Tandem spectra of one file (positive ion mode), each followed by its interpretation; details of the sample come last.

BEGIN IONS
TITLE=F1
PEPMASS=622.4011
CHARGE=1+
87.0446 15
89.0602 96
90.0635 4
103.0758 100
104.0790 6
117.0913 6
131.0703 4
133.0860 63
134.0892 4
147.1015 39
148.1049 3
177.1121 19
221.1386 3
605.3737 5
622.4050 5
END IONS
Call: [M+NH4]+ of C27H56O14; best candidate, uncertain: COCCOCCOCCOCCOCCOCCOCCOCCOCCOCCOCCOCCOCCO. Class: Organooxygen compounds. Confidence 0.65. Observed at 165 s.
Fragment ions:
  m/z 622.4050 C27H60NO14+ (precursor)
  m/z 605.3737 C27H57O14+ (NH3 lost)
  m/z 177.1121 C8H17O4+
  m/z 147.1015 C7H15O3+
  m/z 131.0703 C6H11O3+
  m/z 117.0913 C6H13O2+
  m/z 103.0758 C5H11O2+
  m/z 89.0602 C4H9O2+
  m/z 87.0446 C4H7O2+
Structure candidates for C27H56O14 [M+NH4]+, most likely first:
  COCCOCCOCCOCCOCCOCCOCCOCCOCCOCCOCCOCCOCCO, p=65%
  not listed, p=35%

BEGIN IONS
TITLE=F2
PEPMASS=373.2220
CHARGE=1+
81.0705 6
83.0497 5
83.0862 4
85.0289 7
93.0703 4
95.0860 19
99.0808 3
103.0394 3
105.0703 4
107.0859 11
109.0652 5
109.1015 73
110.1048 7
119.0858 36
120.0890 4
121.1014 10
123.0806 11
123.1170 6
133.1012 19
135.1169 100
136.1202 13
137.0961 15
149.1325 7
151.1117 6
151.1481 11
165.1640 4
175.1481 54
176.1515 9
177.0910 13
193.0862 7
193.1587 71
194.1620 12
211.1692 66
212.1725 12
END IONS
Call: Ion C19H33O7+, likely [M+H]+ of C19H32O7; structure open. Class: Fatty Acyls. Confidence 0.98. Observed at 165 s.
Fragment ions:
  m/z 211.1692 C13H23O2+ (C6H10O5 lost)
  m/z 193.1587 C13H21O+ (C6H12O6 lost)
  m/z 193.0862 C11H13O3+ (C8H20O4 lost)
  m/z 177.0910 C11H13O2+ (C8H20O5 lost)
  m/z 175.1481 C13H19+ (C6H14O7 lost)
  m/z 151.1481 C11H19+
  m/z 151.1117 C10H15O+
  m/z 149.1325 C11H17+
  m/z 137.0961 C9H13O+
  m/z 135.1169 C10H15+
  m/z 123.1170 C9H15+
  m/z 123.0806 C8H11O+
  m/z 121.1014 C9H13+
  m/z 119.0858 C9H11+
  m/z 109.1015 C8H13+
  m/z 109.0652 C7H9O+
  m/z 107.0859 C8H11+
  m/z 95.0860 C7H11+
  m/z 85.0289 C4H5O2+
  m/z 83.0497 C5H7O+
  m/z 81.0705 C6H9+
Structure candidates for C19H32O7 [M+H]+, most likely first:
  CC1=CC(=O)CC(C)(C)C1CCC(C)OC1OC(CO)C(O)C(O)C1O, p=12%
  not listed, p=88%

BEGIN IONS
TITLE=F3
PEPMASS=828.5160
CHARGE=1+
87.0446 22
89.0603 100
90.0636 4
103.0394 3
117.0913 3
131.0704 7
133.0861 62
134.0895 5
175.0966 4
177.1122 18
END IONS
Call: [M+NH4]+ of C36H74O19, probably OCCOCCOCCOCCOCCOCCOCCOCCOCCOCCOCCOCCOCCOCCOCCOCCOCCOCCO. Class: Organooxygen compounds. Confidence 0.70. Observed at 168 s.
Fragment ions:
  m/z 177.1122 C8H17O4+
  m/z 131.0704 C6H11O3+
  m/z 89.0603 C4H9O2+
  m/z 87.0446 C4H7O2+
Structure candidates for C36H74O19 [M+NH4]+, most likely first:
  OCCOCCOCCOCCOCCOCCOCCOCCOCCOCCOCCOCCOCCOCCOCCOCCOCCOCCO, p=70%
  not listed, p=30%

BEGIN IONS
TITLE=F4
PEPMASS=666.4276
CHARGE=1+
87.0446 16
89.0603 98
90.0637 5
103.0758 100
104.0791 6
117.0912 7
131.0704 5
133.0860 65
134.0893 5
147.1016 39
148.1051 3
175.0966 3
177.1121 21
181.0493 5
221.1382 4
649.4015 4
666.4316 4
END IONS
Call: [M+NH4]+ of C29H60O15, probably COCCOCCOCCOCCOCCOCCOCCOCCOCCOCCOCCOCCOCCOCCO. Class: Organooxygen compounds. Confidence 0.72. Observed at 168 s.
Fragment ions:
  m/z 666.4316 C29H64NO15+ (precursor)
  m/z 181.0493 C9H9O4+
  m/z 177.1121 C8H17O4+
  m/z 147.1016 C7H15O3+
  m/z 131.0704 C6H11O3+
  m/z 117.0912 C6H13O2+
  m/z 103.0758 C5H11O2+
  m/z 89.0603 C4H9O2+
  m/z 87.0446 C4H7O2+
Structure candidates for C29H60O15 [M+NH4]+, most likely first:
  COCCOCCOCCOCCOCCOCCOCCOCCOCCOCCOCCOCCOCCOCCO, p=72%
  not listed, p=28%

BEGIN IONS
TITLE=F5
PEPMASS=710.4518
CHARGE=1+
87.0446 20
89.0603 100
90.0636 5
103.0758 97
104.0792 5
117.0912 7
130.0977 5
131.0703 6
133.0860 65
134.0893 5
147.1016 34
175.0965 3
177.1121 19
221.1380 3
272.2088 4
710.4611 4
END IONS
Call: [M+NH4]+ of C31H64O16; best candidate, uncertain: COCCOCCOCCOCCOCCOCCOCCOCCOCCOCCOCCOCCOCCOCCOCCO. Class: Organooxygen compounds. Confidence 0.62. Observed at 171 s.
Fragment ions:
  m/z 710.4611 C31H68NO16+ (precursor)
  m/z 177.1121 C8H17O4+
  m/z 147.1016 C7H15O3+
  m/z 131.0703 C6H11O3+
  m/z 117.0912 C6H13O2+
  m/z 103.0758 C5H11O2+
  m/z 89.0603 C4H9O2+
  m/z 87.0446 C4H7O2+
Structure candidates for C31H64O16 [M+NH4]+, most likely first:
  COCCOCCOCCOCCOCCOCCOCCOCCOCCOCCOCCOCCOCCOCCOCCO, p=62%
  not listed, p=38%

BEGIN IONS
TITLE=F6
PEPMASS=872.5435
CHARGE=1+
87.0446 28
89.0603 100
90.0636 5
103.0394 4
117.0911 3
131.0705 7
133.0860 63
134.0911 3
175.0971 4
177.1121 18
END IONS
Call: [M+NH4]+ of C38H78O20, probably OCCOCCOCCOCCOCCOCCOCCOCCOCCOCCOCCOCCOCCOCCOCCOCCOCCOCCOCCO. Class: Organooxygen compounds. Confidence 0.73. Observed at 172 s.
Fragment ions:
  m/z 177.1121 C8H17O4+
  m/z 175.0971 C8H15O4+
  m/z 131.0705 C6H11O3+
  m/z 103.0394 C4H7O3+
  m/z 89.0603 C4H9O2+
  m/z 87.0446 C4H7O2+
Structure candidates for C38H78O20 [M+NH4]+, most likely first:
  OCCOCCOCCOCCOCCOCCOCCOCCOCCOCCOCCOCCOCCOCCOCCOCCOCCOCCOCCO, p=73%
  not listed, p=27%

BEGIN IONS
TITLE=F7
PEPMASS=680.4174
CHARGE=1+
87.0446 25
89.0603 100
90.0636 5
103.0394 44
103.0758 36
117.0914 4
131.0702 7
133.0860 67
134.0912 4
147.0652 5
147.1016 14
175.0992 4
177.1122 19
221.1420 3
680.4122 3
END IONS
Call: Small ions: 103.0758 C5H11O2+, 103.0394 C4H7O3+, 89.0603 C4H9O2+, 87.0446 C4H7O2+. Ranked ion formulas (unconfirmed): C40H58NO8+ (score 0.14, explains 85%). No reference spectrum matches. Observed at 172 s.

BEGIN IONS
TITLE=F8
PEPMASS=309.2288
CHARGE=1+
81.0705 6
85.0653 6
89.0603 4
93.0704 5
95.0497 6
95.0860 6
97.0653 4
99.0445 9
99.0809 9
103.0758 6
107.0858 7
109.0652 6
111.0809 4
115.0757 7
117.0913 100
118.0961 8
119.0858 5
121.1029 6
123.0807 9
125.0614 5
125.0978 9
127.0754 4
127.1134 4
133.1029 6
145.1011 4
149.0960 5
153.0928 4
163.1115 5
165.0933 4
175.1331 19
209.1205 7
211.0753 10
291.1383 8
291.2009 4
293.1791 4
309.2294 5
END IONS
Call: Ion C15H33O6+, likely [M+H]+ of C15H32O6; structure open. Class: Organooxygen compounds. This scan alone may not settle the call. Confidence 0.87. Observed at 173 s.
Fragment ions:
  m/z 309.2294 C15H33O6+ (precursor)
  m/z 175.1331 C9H19O3+ (C6H14O3 lost)
  m/z 163.1115 C11H15O+ (C4H18O5 lost)
  m/z 149.0960 C10H13O+ (C5H20O5 lost)
  m/z 145.1011 C11H13+ (C4H20O6 lost)
  m/z 127.0754 C7H11O2+ (C8H22O4 lost)
  m/z 123.0807 C8H11O+ (C7H22O5 lost)
  m/z 119.0858 C9H11+ (C6H22O6 lost)
  m/z 117.0913 C6H13O2+ (C9H20O4 lost)
  m/z 115.0757 C6H11O2+ (C9H22O4 lost)
  m/z 109.0652 C7H9O+
  m/z 107.0858 C8H11+
  m/z 103.0758 C5H11O2+
  m/z 99.0809 C6H11O+
  m/z 99.0445 C5H7O2+
  m/z 97.0653 C6H9O+
  m/z 95.0860 C7H11+
  m/z 95.0497 C6H7O+
  m/z 93.0704 C7H9+
  m/z 89.0603 C4H9O2+
  m/z 85.0653 C5H9O+
  m/z 81.0705 C6H9+
Structure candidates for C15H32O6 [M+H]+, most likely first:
  PPG (5), CC(O)COC(C)COC(C)COC(C)COC(C)CO, p=24%
  OCCCOCCCOCCCOCCCOCCCO, p=5%
  CC(O)COCC(C)OC(C)COCC(C)OC(C)CO, p=3%
  not listed, p=68%

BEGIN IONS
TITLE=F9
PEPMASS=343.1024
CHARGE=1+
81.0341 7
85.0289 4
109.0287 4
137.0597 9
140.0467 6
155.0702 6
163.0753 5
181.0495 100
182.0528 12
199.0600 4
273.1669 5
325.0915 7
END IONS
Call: Tentatively COc1cc(C(=O)OCC2OC(O)C(O)C(O)C2O)cc(OC)c1O or a related isomer (C15H20O10, [M+H-H2O]+). Class: Tannins. Confidence 0.58. Observed at 174 s.
Fragment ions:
  m/z 325.0915 C15H17O8+ (H2O lost)
  m/z 181.0495 C9H9O4+ (C6H10O5 lost)
  m/z 163.0753 C10H11O2+ (C5H8O7 lost)
  m/z 155.0702 C8H11O3+ (C7H8O6 lost)
  m/z 137.0597 C8H9O2+
  m/z 81.0341 C5H5O+
Structure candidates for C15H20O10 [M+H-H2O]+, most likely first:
  COc1cc(C(=O)OCC2OC(O)C(O)C(O)C2O)cc(OC)c1O, p=58%
  Benzoic acid + 1O, 2MeO, O-Hex, COc1cc(C(=O)OC2OC(CO)C(O)C(O)C2O)cc(OC)c1O, p=5%
  not listed, p=37%

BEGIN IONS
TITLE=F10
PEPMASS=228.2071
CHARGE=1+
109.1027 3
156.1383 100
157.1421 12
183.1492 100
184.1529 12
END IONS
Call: Best ion formula, uncertain: C12H26N3O+. The call may need more than this one scan. Confidence 0.71. Observed at 175 s.
Fragment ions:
  m/z 183.1492 C10H19N2O+ (C2H7N lost)
  m/z 156.1383 C9H18NO+ (C3H8N2 lost)

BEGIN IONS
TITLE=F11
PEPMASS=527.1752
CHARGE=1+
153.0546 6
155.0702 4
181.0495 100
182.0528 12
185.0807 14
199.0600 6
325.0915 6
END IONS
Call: Tentatively COc1cc(C(=O)OCC2OC(Oc3cc(OC)c(OC)c(OC)c3)C(O)C(O)C2O)cc(OC)c1O or a related isomer (C24H30O13, [M+H]+). Class: Tannins. Confidence 0.53. Observed at 176 s.
Fragment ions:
  m/z 325.0915 C15H17O8+
  m/z 199.0600 C9H11O5+
  m/z 185.0807 C9H13O4+
  m/z 181.0495 C9H9O4+
  m/z 155.0702 C8H11O3+
  m/z 153.0546 C8H9O3+
Structure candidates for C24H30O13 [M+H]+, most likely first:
  COc1cc(C(=O)OCC2OC(Oc3cc(OC)c(OC)c(OC)c3)C(O)C(O)C2O)cc(OC)c1O, p=12%
  COc1cc(OC)c(OC2OC(COC(=O)c3cc(OC)c(O)c(OC)c3)C(O)C(O)C2O)c(OC)c1 (in silico), p=4%
  not listed, p=84%

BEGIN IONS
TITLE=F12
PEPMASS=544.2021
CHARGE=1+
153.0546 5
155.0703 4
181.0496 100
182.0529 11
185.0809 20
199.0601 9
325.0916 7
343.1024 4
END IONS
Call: Tentatively COc1cc(C(=O)OCC2OC(Oc3cc(OC)c(OC)c(OC)c3)C(O)C(O)C2O)cc(OC)c1O or a related isomer (C24H30O13, [M+NH4]+). Class: Tannins. Confidence 0.53. Observed at 176 s.
Fragment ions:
  m/z 343.1024 C15H19O9+
  m/z 325.0916 C15H17O8+
  m/z 199.0601 C9H11O5+
  m/z 185.0809 C9H13O4+
  m/z 181.0496 C9H9O4+
  m/z 153.0546 C8H9O3+
Structure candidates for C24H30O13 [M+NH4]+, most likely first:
  COc1cc(C(=O)OCC2OC(Oc3cc(OC)c(OC)c(OC)c3)C(O)C(O)C2O)cc(OC)c1O, p=38%
  not listed, p=62%

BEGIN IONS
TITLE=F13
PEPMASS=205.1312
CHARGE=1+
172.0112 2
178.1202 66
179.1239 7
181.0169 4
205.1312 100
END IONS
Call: Best ion formula, uncertain: C10H18N2NaO+. Confidence 0.85. Observed at 176 s.
Fragment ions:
  m/z 205.1312 C10H18N2NaO+ (precursor)
  m/z 178.1202 C9H17NNaO+ (HCN lost)

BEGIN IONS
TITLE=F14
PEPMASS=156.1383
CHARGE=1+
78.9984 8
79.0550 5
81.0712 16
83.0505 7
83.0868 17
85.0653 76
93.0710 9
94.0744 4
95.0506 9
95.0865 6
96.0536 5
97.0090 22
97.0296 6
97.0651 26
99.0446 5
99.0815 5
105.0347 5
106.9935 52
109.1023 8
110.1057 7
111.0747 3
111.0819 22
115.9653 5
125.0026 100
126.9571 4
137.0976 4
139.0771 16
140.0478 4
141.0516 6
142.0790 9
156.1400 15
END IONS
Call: Composition C9H18NO+; not identified further. Observed at 177 s.

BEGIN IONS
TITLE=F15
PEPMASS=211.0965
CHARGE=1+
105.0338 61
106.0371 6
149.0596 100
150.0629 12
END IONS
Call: [M+H]+ of C11H14O4, probably 2-(2-Hydroxyethoxy)ethyl benzoate, O=C(OCCOCCO)c1ccccc1. Class: Benzene and substituted derivatives. Confidence 0.76. Observed at 177 s.
Fragment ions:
  m/z 149.0596 C9H9O2+ (C2H6O2 lost)
  m/z 105.0338 C7H5O+ benzoyl
Structure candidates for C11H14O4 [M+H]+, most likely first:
  2-(2-Hydroxyethoxy)ethyl benzoate, O=C(OCCOCCO)c1ccccc1, p=76%
  not listed, p=24%

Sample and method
Organism: Homo sapiens
Instrument: Q Exactive
Study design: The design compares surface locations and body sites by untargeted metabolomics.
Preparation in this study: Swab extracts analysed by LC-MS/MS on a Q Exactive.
Material: skin swab
Area: right
Dataset: MS Human habitat Group 3
